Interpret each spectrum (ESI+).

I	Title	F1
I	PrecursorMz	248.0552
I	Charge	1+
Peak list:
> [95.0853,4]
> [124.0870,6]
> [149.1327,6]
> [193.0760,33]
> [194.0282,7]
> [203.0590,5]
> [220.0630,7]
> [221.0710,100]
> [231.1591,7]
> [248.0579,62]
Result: No formula scored well. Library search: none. RT 184 s.

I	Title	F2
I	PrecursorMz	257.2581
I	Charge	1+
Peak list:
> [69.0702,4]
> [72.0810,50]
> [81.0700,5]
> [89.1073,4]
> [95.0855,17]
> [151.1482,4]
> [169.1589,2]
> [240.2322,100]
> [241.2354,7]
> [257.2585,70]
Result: Tentatively the lipid FA 11:0 amide of putrescine (C15H32N2O, [M+H]+). RT 183 s.
Peak assignments: m/z 257.2585 precursor; m/z 240.2322 C15H30NO+ (NH3 lost); m/z 95.0855 C7H11+; m/z 81.0700 C6H9+; m/z 72.0810 C4H10N+; m/z 69.0702 C5H9+

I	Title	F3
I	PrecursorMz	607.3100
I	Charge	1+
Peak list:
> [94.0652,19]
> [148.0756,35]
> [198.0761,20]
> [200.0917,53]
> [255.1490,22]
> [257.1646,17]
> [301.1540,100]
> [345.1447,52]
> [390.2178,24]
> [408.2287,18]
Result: [M+H]+ of C33H42N4O7; a weak lead is C=CC1=C(C)C(Cc2[nH]c(Cc3[nH]c(C=C4NC(=O)C(C)C4CC)c(C)c3CC(O)C(=O)O)c(CCC(=O)O)c2C)NC1=O or something close to it. RT 183 s.
Peak assignments: m/z 408.2287 C24H30N3O3+; m/z 390.2178 C24H28N3O2+; m/z 345.1447 C18H21N2O5+; m/z 301.1540 C17H21N2O3+; m/z 257.1646 C16H21N2O+; m/z 255.1490 C16H19N2O+; m/z 200.0917 C9H14NO4+; m/z 198.0761 C9H12NO4+; m/z 148.0756 C9H10NO+; m/z 94.0652 C6H8N+

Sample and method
Source given for the study: environmental samples
Mass spectrometer: Q Exactive
Preparation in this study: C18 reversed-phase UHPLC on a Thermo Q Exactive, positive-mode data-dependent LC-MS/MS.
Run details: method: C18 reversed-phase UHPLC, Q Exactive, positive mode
Study: EMP 500 Metabolomics
MassIVE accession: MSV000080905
